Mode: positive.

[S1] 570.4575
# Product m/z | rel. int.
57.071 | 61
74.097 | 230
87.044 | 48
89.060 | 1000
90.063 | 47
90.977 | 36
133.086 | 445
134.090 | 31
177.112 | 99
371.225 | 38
Ion formula probably C29H64NO9+. Confidence 0.83. Elutes at 612 s.
Annotated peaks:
  177.112: C8H17O4+
  133.086: C6H13O3+
  89.060: C4H9O2+
  87.044: C4H7O2+
  57.071: C4H9+

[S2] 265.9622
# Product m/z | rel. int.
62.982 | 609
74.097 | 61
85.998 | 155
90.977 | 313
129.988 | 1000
Likely inorganic or metal-containing ion. Confidence 0.80. Elutes at 619 s.

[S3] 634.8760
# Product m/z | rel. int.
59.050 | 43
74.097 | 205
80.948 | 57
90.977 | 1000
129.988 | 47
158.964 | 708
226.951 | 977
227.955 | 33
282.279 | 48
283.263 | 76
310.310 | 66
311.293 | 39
Likely inorganic or metal-containing ion. A better scan would help confirm this. Confidence 0.78. Elutes at 615 s.

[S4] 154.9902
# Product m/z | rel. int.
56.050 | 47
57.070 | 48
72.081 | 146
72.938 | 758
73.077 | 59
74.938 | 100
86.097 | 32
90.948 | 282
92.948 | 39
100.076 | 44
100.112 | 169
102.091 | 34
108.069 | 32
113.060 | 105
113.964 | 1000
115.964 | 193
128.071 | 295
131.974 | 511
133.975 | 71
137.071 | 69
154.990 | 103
Likely inorganic or metal-containing ion. Confidence 0.80. Elutes at 618 s.

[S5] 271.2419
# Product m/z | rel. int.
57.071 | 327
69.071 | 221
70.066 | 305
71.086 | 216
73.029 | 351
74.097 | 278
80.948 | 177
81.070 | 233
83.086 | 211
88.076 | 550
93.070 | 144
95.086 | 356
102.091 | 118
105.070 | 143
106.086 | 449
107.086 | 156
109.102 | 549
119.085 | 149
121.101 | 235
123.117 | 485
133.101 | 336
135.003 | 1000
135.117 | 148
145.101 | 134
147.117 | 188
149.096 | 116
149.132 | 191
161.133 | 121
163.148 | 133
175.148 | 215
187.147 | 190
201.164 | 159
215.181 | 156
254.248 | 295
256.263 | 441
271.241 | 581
Losses from the precursor: C4H8 to 215.181. Small ions: 163.148 C12H19+, 161.133 C12H17+, 147.117 C11H15+, 145.101 C11H13+, 121.101 C9H13+, 119.085 C9H11+, 109.102 C8H13+, 107.086 C8H11+, 105.070 C8H9+, 95.086 C7H11+, 93.070 C7H9+, 83.086 C6H11+, 81.070 C6H9+, 71.086 C5H11+, 70.066 C4H8N+, 69.071 C5H9+. Possible markers: 70.066 (proline immonium). Elutes at 617 s.

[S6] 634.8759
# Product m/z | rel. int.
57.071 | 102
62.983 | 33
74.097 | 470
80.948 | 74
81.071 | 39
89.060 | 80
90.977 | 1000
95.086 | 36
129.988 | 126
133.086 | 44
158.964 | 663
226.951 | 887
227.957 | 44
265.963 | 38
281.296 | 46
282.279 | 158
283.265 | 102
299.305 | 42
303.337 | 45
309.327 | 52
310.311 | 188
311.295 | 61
Likely inorganic or metal-containing ion. A better scan would help confirm this. Confidence 0.78. Elutes at 622 s.

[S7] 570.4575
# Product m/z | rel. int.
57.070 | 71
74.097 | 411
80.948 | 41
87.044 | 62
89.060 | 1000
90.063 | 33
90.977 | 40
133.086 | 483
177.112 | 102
Ion formula probably C29H64NO9+. Likely class: Organooxygen compounds. Confidence 0.83. Elutes at 619 s.
Annotated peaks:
  177.112: C8H17O4+
  133.086: C6H13O3+
  89.060: C4H9O2+
  87.044: C4H7O2+
  57.070: C4H9+

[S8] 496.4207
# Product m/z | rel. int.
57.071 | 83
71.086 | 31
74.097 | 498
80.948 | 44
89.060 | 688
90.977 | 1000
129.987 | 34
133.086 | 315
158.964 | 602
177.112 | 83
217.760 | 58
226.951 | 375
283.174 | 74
Ion formula probably C26H58NO7+. Much of the strong signal is not assigned to this ion. Elutes at 620 s.

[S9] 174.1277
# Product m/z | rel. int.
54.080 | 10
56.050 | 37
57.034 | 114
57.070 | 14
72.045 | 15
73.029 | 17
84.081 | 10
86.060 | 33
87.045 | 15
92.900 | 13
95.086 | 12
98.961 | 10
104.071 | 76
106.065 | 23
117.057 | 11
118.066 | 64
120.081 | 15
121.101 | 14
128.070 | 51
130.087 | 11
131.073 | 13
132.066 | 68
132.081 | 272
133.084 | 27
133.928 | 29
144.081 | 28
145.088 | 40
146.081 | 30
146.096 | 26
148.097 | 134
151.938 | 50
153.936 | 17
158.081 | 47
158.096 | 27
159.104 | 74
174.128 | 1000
Ion formula probably C12H16N+. Elutes at 619 s.

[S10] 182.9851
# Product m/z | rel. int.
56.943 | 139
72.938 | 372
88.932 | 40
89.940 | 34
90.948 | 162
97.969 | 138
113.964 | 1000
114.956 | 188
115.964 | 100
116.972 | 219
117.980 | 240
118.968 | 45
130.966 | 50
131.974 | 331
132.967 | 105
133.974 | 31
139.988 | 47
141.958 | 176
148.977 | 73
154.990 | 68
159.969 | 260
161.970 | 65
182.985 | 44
Likely inorganic or metal-containing ion. Confidence 0.80. Elutes at 619 s.

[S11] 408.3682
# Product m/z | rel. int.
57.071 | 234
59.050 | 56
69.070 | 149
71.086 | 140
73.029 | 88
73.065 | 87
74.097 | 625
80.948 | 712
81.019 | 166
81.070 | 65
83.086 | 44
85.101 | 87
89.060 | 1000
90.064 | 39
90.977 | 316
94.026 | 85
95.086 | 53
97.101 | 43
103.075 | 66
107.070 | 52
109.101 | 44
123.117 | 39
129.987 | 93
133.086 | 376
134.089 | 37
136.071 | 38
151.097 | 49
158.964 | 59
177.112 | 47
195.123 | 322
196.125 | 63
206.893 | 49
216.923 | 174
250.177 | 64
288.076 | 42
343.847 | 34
The ion is C22H50NO5+. Likely class: Organooxygen compounds. A better scan would help confirm this. Confidence 0.95. Elutes at 620 s.
Annotated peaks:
  195.123: C8H19O5+
  151.097: C6H15O4+
  109.101: C8H13+
  107.070: C4H11O3+
  103.075: C5H11O2+
  97.101: C7H13+
  95.086: C7H11+
  85.101: C6H13+
  83.086: C6H11+
  81.070: C6H9+
  81.019: CH5O4+
  73.065: C4H9O+
  73.029: C3H5O2+
  71.086: C5H11+
  69.070: C5H9+
  59.050: C3H7O+
  57.071: C4H9+

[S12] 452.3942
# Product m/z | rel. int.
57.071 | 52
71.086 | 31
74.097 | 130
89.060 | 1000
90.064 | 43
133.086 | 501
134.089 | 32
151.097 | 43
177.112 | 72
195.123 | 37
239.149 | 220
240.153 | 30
[M+NH4]+ of C24H50O6; a weak lead is CCCCCCCCCCCCCCOCCOCCOCCOCCOCCO or something close to it. Likely class: Organooxygen compounds. Confidence 0.53. Elutes at 610 s.
Annotated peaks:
  239.149: C10H23O6+
  151.097: C6H15O4+
  57.071: C4H9+
Chance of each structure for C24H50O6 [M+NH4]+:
  CCCCCCCCCCCCCCOCCOCCOCCOCCOCCO: 53%
  none of these: 47%

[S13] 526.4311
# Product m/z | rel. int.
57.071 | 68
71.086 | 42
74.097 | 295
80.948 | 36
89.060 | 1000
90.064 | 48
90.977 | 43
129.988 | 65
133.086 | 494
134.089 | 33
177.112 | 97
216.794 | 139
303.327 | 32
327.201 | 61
Ion formula probably C27H60NO8+. Likely class: Organooxygen compounds. Confidence 0.62. Elutes at 609 s.
Annotated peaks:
  327.201: C14H31O8+
  71.086: C5H11+
  57.071: C4H9+

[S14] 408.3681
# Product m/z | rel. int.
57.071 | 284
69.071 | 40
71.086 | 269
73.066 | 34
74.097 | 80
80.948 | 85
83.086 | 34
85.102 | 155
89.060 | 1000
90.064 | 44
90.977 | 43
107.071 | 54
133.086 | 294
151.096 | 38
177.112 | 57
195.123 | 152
[M+NH4]+ of C22H46O5; a weak lead is 2-[2-[2-(2-tetradecoxyethoxy)ethoxy]ethoxy]ethanol, CCCCCCCCCCCCCCOCCOCCOCCOCCO or something close to it. Likely class: Organooxygen compounds. Confidence 0.56. Elutes at 614 s.
Annotated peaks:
  195.123: C8H19O5+
  107.071: C4H11O3+
  85.102: C6H13+
  71.086: C5H11+
  69.071: C5H9+
  57.071: C4H9+
Chance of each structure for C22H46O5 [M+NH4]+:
  2-[2-[2-(2-tetradecoxyethoxy)ethoxy]ethoxy]ethanol, CCCCCCCCCCCCCCOCCOCCOCCOCCO: 56%
  none of these: 44%

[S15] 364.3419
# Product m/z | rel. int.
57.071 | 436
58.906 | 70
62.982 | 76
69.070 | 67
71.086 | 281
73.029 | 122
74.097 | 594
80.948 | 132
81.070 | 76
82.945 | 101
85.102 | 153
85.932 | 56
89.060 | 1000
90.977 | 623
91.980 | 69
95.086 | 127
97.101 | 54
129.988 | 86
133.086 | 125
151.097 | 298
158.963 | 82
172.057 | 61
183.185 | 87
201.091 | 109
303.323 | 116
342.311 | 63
Ion formula probably C20H46NO4+. Likely class: Organooxygen compounds. Confidence 0.75. Elutes at 616 s.
Annotated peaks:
  151.097: C6H15O4+
  97.101: C7H13+
  95.086: C7H11+
  85.102: C6H13+
  81.070: C6H9+
  73.029: C3H5O2+
  71.086: C5H11+
  69.070: C5H9+
  57.071: C4H9+

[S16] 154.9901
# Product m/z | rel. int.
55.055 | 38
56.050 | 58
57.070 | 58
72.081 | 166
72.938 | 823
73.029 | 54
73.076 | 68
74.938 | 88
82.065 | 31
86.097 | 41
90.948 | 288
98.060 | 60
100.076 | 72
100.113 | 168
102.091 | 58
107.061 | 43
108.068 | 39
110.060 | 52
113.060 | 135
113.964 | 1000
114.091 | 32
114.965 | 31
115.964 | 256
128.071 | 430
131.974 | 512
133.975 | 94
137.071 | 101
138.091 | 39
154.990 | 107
Reads as iron adduct ion (FeC4H7N2O+). A better scan would help confirm this. Confidence 0.89. Elutes at 612 s.

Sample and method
Source given for the study: environmental samples
Mass spectrometer: Q Exactive HF
Study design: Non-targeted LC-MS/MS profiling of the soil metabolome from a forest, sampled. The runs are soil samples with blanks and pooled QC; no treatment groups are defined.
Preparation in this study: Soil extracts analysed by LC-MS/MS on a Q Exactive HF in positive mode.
Method: positive mode LC-MS/MS, Q Exactive HF
Material: forest soil
Setting: forest
Dataset: Tuebingen Forest Soil Meta-Metabolome
Tags: Soil, Meta-Metabolome
